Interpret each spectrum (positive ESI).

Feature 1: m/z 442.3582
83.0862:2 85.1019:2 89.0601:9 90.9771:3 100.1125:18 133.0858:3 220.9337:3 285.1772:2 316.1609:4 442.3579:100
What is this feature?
Low-mass fragments fit 100.1125 C6H14N+, 89.0601 C4H9O2+, 85.1019 C6H13+, 83.0862 C6H11+. Often a marker: 89.0601 (polyethylene glycol unit); isomers are possible. Formula: undetermined. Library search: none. It comes off at 9.2 min.

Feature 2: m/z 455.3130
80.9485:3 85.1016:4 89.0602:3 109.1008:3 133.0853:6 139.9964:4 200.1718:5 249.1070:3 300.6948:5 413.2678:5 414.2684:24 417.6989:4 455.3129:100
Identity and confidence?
Precursor loses C3H6 to 413.2678. Low-mass fragments fit 89.0602 C4H9O2+, 85.1016 C6H13+. Formula: undetermined. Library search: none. It comes off at 9.6 min.

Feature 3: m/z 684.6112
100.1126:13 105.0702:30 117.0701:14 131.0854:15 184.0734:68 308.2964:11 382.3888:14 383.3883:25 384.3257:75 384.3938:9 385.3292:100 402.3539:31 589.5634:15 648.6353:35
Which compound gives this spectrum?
Low-mass fragments fit 117.0701 C9H9+, 105.0702 C8H9+, 100.1126 C6H14N+. Formula: undetermined. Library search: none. It comes off at 9.9 min.

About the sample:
Organism or sample type: Homo sapiens
Mass spectrometer: Exactive (Thermo Scientific)
Study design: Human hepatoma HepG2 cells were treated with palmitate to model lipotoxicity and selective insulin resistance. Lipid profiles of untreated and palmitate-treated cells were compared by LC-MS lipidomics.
Sample: strain: HepG2; treatment: palmitate; extract: chloroform/methanol; material: hepatoma cells
Study: MetaboLights MTBLS582 - GNPS Global Analyses of Selective Insulin Resistance in Hepatocytes due to Palmitate Lipotoxicity
